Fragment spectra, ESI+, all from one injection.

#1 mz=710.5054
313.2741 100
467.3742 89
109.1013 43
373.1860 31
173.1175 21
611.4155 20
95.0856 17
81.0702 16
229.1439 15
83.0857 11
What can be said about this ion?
Ion formula probably C36H72NO12+. This spectrum alone may not be enough to confirm it. Retention 692 s.
Peak assignments: 81.0702 = C6H9+; 83.0857 = C6H11+; 95.0856 = C7H11+; 109.1013 = C8H13+; 173.1175 = C9H17O3+; 229.1439 = C12H21O4+; 313.2741 = C19H37O3+; 373.1860 = C18H29O8+; 611.4155 = C34H59O9+ (loss of C2H13NO3)

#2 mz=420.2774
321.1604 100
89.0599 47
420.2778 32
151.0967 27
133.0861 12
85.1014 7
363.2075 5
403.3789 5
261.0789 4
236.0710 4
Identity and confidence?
Tentative formulas, best first: C21H42NO5S+ (84% of fragment height). The first would be C21H41NO5S as [M+H]+. Assuming C21H42NO5S+: fragments: 151.0967 C6H15O4+, 85.1014 C6H13+. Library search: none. Retention 763 s.

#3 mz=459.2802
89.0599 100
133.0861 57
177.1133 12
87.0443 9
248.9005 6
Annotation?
[M+H]+ of C20H42O11; probably decaethylene glycol, OCCOCCOCCOCCOCCOCCOCCOCCOCCOCCO or a near isomer. Likely class: Organooxygen compounds. Retention 810 s.
Peak assignments: 87.0443 = C4H7O2+; 89.0599 = C4H9O2+
Candidates for C20H42O11 [M+H]+, with the chance of each: decaethylene glycol, OCCOCCOCCOCCOCCOCCOCCOCCOCCOCCO, p=45%; not listed, p=55%

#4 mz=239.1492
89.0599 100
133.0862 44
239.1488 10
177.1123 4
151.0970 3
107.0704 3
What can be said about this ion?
[M+H]+ of C10H22O6; probably pentaethylene glycol, OCCOCCOCCOCCOCCO or a near isomer. Likely class: Organooxygen compounds. Retention 738 s.
Peak assignments: 89.0599 = C4H9O2+; 239.1488 = C10H23O6+ (precursor)
Candidates for C10H22O6 [M+H]+, with the chance of each: pentaethylene glycol, OCCOCCOCCOCCOCCO, p=45%; not listed, p=55%

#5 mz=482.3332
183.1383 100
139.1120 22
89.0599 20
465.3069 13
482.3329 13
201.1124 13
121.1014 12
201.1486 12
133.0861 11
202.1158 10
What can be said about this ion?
Losses from the precursor: NH3 to 465.3069. Tentative formulas, best first: C23H48NO9+ (91% of fragment height). The first would be C23H44O9 as [M+NH4]+. Assuming C23H48NO9+: fragments: 465.3069 C23H45O9+, 201.1486 C11H21O3+, 201.1124 C10H17O4+, 183.1383 C11H19O2+, 139.1120 C9H15O+, 121.1014 C9H13+, 89.0599 C4H9O2+. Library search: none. Retention 527 s.

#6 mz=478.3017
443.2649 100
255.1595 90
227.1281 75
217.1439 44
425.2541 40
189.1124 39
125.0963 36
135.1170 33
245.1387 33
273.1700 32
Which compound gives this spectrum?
Ion formula probably C23H44NO9+. Retention 545 s.
Peak assignments: 125.0963 = C8H13O+; 135.1170 = C10H15+; 189.1124 = C9H17O4+; 217.1439 = C11H21O4+; 227.1281 = C12H19O4+; 245.1387 = C12H21O5+; 255.1595 = C14H23O4+; 273.1700 = C14H25O5+; 425.2541 = C23H37O7+ (loss of 2 H2O + NH3); 443.2649 = C23H39O8+ (loss of H2O + NH3)

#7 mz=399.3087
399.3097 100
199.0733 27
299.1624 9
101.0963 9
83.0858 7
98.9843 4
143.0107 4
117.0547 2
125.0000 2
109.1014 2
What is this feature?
Ion formula C21H44NaO5+; adduct and structure open. This ion alone may not settle the call. Retention 664 s.

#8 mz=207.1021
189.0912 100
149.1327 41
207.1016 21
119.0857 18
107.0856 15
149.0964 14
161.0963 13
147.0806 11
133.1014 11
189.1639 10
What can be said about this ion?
Ion C12H15O3+, likely [M+H]+ of C12H14O3; structure open. Retention 566 s.
Peak assignments: 107.0856 = C8H11+; 119.0857 = C9H11+ (loss of C3H4O3); 147.0806 = C10H11O+ (loss of C2H4O2); 149.0964 = C10H13O+ (loss of C2H2O2); 161.0963 = C11H13O+ (loss of CH2O2); 189.0912 = C12H13O2+ (loss of H2O); 207.1016 = C12H15O3+ (precursor)

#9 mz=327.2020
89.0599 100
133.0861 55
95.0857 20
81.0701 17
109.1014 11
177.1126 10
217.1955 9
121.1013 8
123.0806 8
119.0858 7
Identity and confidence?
[M+H]+ of C14H30O8; probably heptaethylene glycol, OCCOCCOCCOCCOCCOCCOCCO or a near isomer. Retention 570 s.
Peak assignments: 81.0701 = C6H9+; 89.0599 = C4H9O2+; 95.0857 = C7H11+; 109.1014 = C8H13+; 119.0858 = C9H11+; 121.1013 = C9H13+; 123.0806 = C8H11O+
Candidates for C14H30O8 [M+H]+, with the chance of each: heptaethylene glycol, OCCOCCOCCOCCOCCOCCOCCO, p=49%; not listed, p=51%

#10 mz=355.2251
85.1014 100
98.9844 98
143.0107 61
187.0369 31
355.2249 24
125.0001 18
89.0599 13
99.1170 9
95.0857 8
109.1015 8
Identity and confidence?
Tentatively 2-(2-dodecoxyethoxy)ethyl dihydrogen phosphate, CCCCCCCCCCCCOCCOCCOP(=O)(O)O or a related isomer (C16H35O6P, [M+H]+). Likely class: Organic phosphoric acids and derivatives. Retention 573 s.
Peak assignments: 85.1014 = C6H13+; 89.0599 = C4H9O2+; 95.0857 = C7H11+; 98.9844 = H4O4P+; 99.1170 = C7H15+; 109.1015 = C8H13+; 125.0001 = C2H6O4P+; 143.0107 = C2H8O5P+; 187.0369 = C4H12O6P+; 355.2249 = C16H36O6P+ (precursor)
Candidates for C16H35O6P [M+H]+, with the chance of each: 2-(2-dodecoxyethoxy)ethyl dihydrogen phosphate, CCCCCCCCCCCCOCCOCCOP(=O)(O)O, p=27%; not listed, p=73%

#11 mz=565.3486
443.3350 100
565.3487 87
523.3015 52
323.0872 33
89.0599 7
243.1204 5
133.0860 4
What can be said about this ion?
Ion C26H55NaO9P+, likely [M+Na]+ of C26H55O9P; structure open. Likely class: Organic phosphoric acids and derivatives. This ion alone may not settle the call. Retention 662 s.
Peak assignments: 89.0599 = C4H9O2+; 243.1204 = C10H20NaO5+; 323.0872 = C10H21NaO8P+; 443.3350 = C23H48NaO6+; 523.3015 = C23H49NaO9P+ (loss of C3H6); 565.3487 = C26H55NaO9P+ (precursor)

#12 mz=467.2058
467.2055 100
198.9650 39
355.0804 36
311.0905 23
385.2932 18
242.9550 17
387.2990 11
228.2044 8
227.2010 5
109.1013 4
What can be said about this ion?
By mass alone: 109.1013 C8H13+. Formula: undetermined. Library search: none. Retention 633 s.

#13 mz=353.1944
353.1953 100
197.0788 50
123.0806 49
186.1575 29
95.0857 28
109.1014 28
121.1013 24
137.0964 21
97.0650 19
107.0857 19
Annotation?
Ion formula probably C17H30NaO6+. This ion alone may not settle the call. Retention 576 s.
Peak assignments: 95.0857 = C7H11+; 97.0650 = C6H9O+; 107.0857 = C8H11+; 109.1014 = C8H13+; 121.1013 = C9H13+; 123.0806 = C8H11O+; 137.0964 = C9H13O+; 197.0788 = C8H14NaO4+; 353.1953 = C17H30NaO6+ (precursor)

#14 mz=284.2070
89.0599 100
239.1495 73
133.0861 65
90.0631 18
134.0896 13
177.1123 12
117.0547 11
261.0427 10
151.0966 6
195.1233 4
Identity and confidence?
Tentatively 3,6,9,12,15-Pentaoxaheptadecan-1-ol, CCOCCOCCOCCOCCOCCO (C12H26O6, [M+NH4]+). Likely class: Organooxygen compounds. Retention 803 s.
Peak assignments: 89.0599 = C4H9O2+; 117.0547 = C5H9O3+; 151.0966 = C6H15O4+; 239.1495 = C10H23O6+ (loss of C2H7N)
Candidates for C12H26O6 [M+NH4]+, with the chance of each: 3,6,9,12,15-Pentaoxaheptadecan-1-ol, CCOCCOCCOCCOCCOCCO, p=54%; not listed, p=46%

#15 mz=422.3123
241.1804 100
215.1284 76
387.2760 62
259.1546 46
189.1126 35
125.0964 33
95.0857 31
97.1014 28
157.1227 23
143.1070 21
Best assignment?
Losses from the precursor: H2O + NH3 to 387.2760. Tentative formulas, best first: C21H44NO7+ (77% of fragment height). The first would be C21H40O7 as [M+NH4]+. Assuming C21H44NO7+: fragments: 387.2760 C21H39O6+, 215.1284 C11H19O4+, 189.1126 C9H17O4+, 157.1227 C9H17O2+, 143.1070 C8H15O2+, 125.0964 C8H13O+, 97.1014 C7H13+, 95.0857 C7H11+. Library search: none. Retention 563 s.

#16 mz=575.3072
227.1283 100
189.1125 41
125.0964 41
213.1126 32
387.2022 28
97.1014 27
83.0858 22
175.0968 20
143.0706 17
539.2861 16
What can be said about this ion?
Ion formula probably C28H47O12+. Retention 550 s.
Peak assignments: 83.0858 = C6H11+; 97.1014 = C7H13+; 125.0964 = C8H13O+; 143.0706 = C7H11O3+; 175.0968 = C8H15O4+; 189.1125 = C9H17O4+; 213.1126 = C11H17O4+; 227.1283 = C12H19O4+; 387.2022 = C19H31O8+; 539.2861 = C28H43O10+ (loss of 2 H2O)

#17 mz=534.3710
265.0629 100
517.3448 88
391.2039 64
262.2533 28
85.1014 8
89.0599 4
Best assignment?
Ion formula probably C31H53NO4P+. Likely class: Organic phosphoric acids and derivatives. Retention 765 s.
Peak assignments: 85.1014 = C6H13+; 262.2533 = C18H32N+; 265.0629 = C13H14O4P+; 391.2039 = C22H32O4P+; 517.3448 = C31H50O4P+ (loss of NH3)

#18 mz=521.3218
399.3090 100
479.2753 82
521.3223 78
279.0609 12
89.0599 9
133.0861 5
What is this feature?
Ion C24H51NaO8P+, likely [M+Na]+ of C24H51O8P; structure open. Likely class: Organic phosphoric acids and derivatives. This ion alone may not settle the call. Retention 661 s.
Peak assignments: 89.0599 = C4H9O2+; 279.0609 = C8H17NaO7P+; 399.3090 = C21H44NaO5+; 479.2753 = C21H45NaO8P+ (loss of C3H6); 521.3223 = C24H51NaO8P+ (precursor)

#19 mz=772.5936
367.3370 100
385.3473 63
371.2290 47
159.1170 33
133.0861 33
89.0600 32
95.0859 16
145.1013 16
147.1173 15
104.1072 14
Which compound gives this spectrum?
By mass alone: 159.1170 C12H15+, 147.1173 C11H15+, 145.1013 C11H13+, 104.1072 C5H14NO+, 95.0859 C7H11+, 89.0600 C4H9O2+. Often a marker: 89.0600 (polyethylene glycol unit); isomers are possible. Formula: undetermined. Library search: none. Retention 732 s.

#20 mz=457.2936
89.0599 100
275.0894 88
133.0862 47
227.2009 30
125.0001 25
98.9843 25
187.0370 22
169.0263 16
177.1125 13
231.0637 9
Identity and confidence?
By mass alone: 89.0599 C4H9O2+. Often a marker: 89.0599 (polyethylene glycol unit); isomers are possible. Formula: undetermined. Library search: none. Retention 568 s.

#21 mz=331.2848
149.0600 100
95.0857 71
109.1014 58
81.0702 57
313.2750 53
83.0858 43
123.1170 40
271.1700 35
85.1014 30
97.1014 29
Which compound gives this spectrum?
Ion C19H39O4+, likely [M+H]+ of C19H38O4; structure open. Retention 632 s.
Peak assignments: 81.0702 = C6H9+; 83.0858 = C6H11+; 85.1014 = C6H13+; 95.0857 = C7H11+; 97.1014 = C7H13+; 109.1014 = C8H13+; 123.1170 = C9H15+; 313.2750 = C19H37O3+ (loss of H2O)

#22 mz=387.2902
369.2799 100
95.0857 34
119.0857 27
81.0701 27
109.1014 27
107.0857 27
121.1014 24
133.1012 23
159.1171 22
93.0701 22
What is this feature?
Tentatively Cholic Acid, Methyl Ester, COC(=O)CCC(C)C1CCC2C3C(O)CC4CC(O)CCC4(C)C3CC(O)C12C or a related isomer (C25H42O5, [M+H-2H2O]+). Likely class: Steroids and steroid derivatives. Retention 594 s.
Peak assignments: 81.0701 = C6H9+; 93.0701 = C7H9+; 95.0857 = C7H11+; 107.0857 = C8H11+; 109.1014 = C8H13+; 119.0857 = C9H11+; 121.1014 = C9H13+; 159.1171 = C12H15+; 369.2799 = C25H37O2+ (loss of H2O)

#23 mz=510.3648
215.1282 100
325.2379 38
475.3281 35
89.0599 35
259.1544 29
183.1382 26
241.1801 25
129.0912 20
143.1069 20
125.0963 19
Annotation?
Ion formula probably C25H52NO9+. This ion alone may not settle the call. Retention 565 s.
Peak assignments: 89.0599 = C4H9O2+; 125.0963 = C8H13O+; 129.0912 = C7H13O2+; 143.1069 = C8H15O2+; 183.1382 = C11H19O2+; 215.1282 = C11H19O4+; 241.1801 = C14H25O3+; 259.1544 = C13H23O5+; 475.3281 = C25H47O8+ (loss of H2O + NH3)

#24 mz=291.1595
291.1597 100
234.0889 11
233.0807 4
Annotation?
Ion C17H23O4+, likely [M+H]+ of C17H22O4; structure open. Retention 631 s.
Peak assignments: 233.0807 = C13H13O4+ (loss of C4H10); 234.0889 = C13H14O4+•; 291.1597 = C17H23O4+ (precursor)

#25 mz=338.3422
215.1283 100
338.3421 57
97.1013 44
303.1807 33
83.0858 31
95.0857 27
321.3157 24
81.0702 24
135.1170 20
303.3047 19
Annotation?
Ion C22H44NO+, likely [M+H]+ of C22H43NO; structure open. Retention 694 s.
Peak assignments: 81.0702 = C6H9+; 83.0858 = C6H11+; 95.0857 = C7H11+; 97.1013 = C7H13+; 135.1170 = C10H15+; 303.3047 = C22H39+ (loss of H2O + NH3); 321.3157 = C22H41O+ (loss of NH3); 338.3421 = C22H44NO+ (precursor)

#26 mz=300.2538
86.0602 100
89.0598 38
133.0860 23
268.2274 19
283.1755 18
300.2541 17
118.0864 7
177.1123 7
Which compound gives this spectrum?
Ion C17H34NO3+, likely [M+H]+ of C17H33NO3; structure open. Retention 646 s.
Peak assignments: 86.0602 = C4H8NO+; 118.0864 = C5H12NO2+; 268.2274 = C16H30NO2+ (loss of CH4O); 300.2541 = C17H34NO3+ (precursor)

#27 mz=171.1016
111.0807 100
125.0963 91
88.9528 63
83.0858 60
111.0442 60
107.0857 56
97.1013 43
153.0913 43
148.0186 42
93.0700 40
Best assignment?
Ion C9H15O3+, likely [M+H]+ of C9H14O3; structure open. Retention 843 s.
Peak assignments: 83.0858 = C6H11+ (loss of C3H4O3); 93.0700 = C7H9+ (loss of C2H6O3); 97.1013 = C7H13+ (loss of C2H2O3); 107.0857 = C8H11+ (loss of CH2O2 + H2O); 111.0442 = C6H7O2+ (loss of C3H8O); 111.0807 = C7H11O+ (loss of C2H4O2); 125.0963 = C8H13O+ (loss of CH2O2); 153.0913 = C9H13O2+ (loss of H2O)

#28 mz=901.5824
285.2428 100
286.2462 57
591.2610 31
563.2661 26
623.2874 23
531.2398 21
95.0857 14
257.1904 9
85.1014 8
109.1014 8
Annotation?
Ion C56H77N4O6+, likely [M+H]+ of C56H76N4O6; structure open. Likely class: Tetrapyrroles and derivatives. This scan alone may not settle the call. Retention 695 s.
Peak assignments: 85.1014 = C6H13+; 95.0857 = C7H11+; 109.1014 = C8H13+; 257.1904 = C18H25O+; 285.2428 = C17H33O3+; 531.2398 = C33H31N4O3+; 563.2661 = C34H35N4O4+; 591.2610 = C35H35N4O5+; 623.2874 = C36H39N4O6+

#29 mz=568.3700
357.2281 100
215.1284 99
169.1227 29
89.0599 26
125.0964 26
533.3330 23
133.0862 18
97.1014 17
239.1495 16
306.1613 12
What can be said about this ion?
Ion C27H54NO11+, likely [M+NH4]+ of C27H50O11; structure open. Retention 548 s.
Peak assignments: 89.0599 = C4H9O2+; 97.1014 = C7H13+; 125.0964 = C8H13O+; 169.1227 = C10H17O2+; 215.1284 = C11H19O4+; 239.1495 = C10H23O6+; 306.1613 = C21H22O2+•; 533.3330 = C27H49O10+ (loss of H2O + NH3)

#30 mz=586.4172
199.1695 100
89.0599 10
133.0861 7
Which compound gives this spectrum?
[M+NH4]+ of C28H56O11, probably CCCCCCCCCC(=O)OCCOCCOCCOCCOCCOCCOCCOCCOCCO. Likely class: Fatty Acyls. Retention 602 s.
Peak assignments: 89.0599 = C4H9O2+ from *CCOCCO; 199.1695 = C12H23O2+ from *CCOC(=O)CCCCCCCCC
Candidates for C28H56O11 [M+NH4]+, with the chance of each: CCCCCCCCCC(=O)OCCOCCOCCOCCOCCOCCOCCOCCOCCO, p=71%; not listed, p=29%

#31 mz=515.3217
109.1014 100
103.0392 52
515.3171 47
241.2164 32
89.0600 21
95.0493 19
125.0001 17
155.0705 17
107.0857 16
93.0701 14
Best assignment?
Ion C27H47O9+, likely [M+H]+ of C27H46O9; structure open. This ion alone may not settle the call. Retention 579 s.
Peak assignments: 89.0600 = C4H9O2+; 93.0701 = C7H9+; 95.0493 = C6H7O+; 103.0392 = C4H7O3+; 107.0857 = C8H11+; 109.1014 = C8H13+; 155.0705 = C8H11O3+; 241.2164 = C15H29O2+; 515.3171 = C27H47O9+ (precursor)

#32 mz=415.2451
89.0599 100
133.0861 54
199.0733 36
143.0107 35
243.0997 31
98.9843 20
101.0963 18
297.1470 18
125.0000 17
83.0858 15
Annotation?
[M+H]+ of C18H39O8P; probably bis(2-butoxyethyl) 2-(3-hydroxybutoxy)ethyl phosphate, CCCCOCCOP(=O)(OCCOCCCC)OCCOCCC(C)O or a near isomer. Likely class: Organic phosphoric acids and derivatives. This scan alone may not settle the call. Retention 543 s.
Peak assignments: 83.0858 = C6H11+; 89.0599 = C4H9O2+; 98.9843 = H4O4P+; 101.0963 = C6H13O+; 125.0000 = C2H6O4P+; 143.0107 = C2H8O5P+; 199.0733 = C6H16O5P+; 243.0997 = C8H20O6P+; 297.1470 = C12H26O6P+
Candidates for C18H39O8P [M+H]+, with the chance of each: bis(2-butoxyethyl) 2-(3-hydroxybutoxy)ethyl phosphate, CCCCOCCOP(=O)(OCCOCCCC)OCCOCCC(C)O, p=47%; bis(2-butoxyethyl) 2-(4-hydroxybutoxy)ethyl phosphate, CCCCOCCOP(=O)(OCCOCCCC)OCCOCCCCO, p=8%; bis(2-butoxyethyl) 2-(1-hydroxybutoxy)ethyl phosphate, CCCCOCCOP(=O)(OCCOCCCC)OCCOC(O)CCC, p=4%; bis(2-butoxyethyl) 2-(2-hydroxybutoxy)ethyl phosphate, CCCCOCCOP(=O)(OCCOCCCC)OCCOCC(O)CC (in silico), p=3%; not listed, p=38%

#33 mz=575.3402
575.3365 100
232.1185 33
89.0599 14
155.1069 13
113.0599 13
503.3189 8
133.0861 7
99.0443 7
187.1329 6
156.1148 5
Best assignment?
By mass alone: 155.1069 C9H15O2+, 113.0599 C6H9O2+, 99.0443 C5H7O2+, 89.0599 C4H9O2+. Often a marker: 89.0599 (polyethylene glycol unit); isomers are possible. Formula: undetermined. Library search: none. Retention 524 s.

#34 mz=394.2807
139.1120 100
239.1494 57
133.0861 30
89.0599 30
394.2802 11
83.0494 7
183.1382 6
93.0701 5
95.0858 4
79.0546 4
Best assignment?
Ion formula probably C19H40NO7+. Retention 541 s.
Peak assignments: 83.0494 = C5H7O+; 89.0599 = C4H9O2+; 93.0701 = C7H9+; 139.1120 = C9H15O+; 183.1382 = C11H19O2+; 239.1494 = C10H23O6+; 394.2802 = C19H40NO7+ (precursor)

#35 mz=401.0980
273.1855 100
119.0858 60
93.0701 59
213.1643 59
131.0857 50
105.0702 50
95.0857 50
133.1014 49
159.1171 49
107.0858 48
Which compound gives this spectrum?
By mass alone: 159.1171 C12H15+, 131.0857 C10H11+, 119.0858 C9H11+, 107.0858 C8H11+, 105.0702 C8H9+, 95.0857 C7H11+, 93.0701 C7H9+. Formula: undetermined. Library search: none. Retention 609 s.

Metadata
Source given for the study: environmental samples
Instrument: Q Exactive
Sample: material: coastal water dissolved organic matter (PPL extract)
Dataset: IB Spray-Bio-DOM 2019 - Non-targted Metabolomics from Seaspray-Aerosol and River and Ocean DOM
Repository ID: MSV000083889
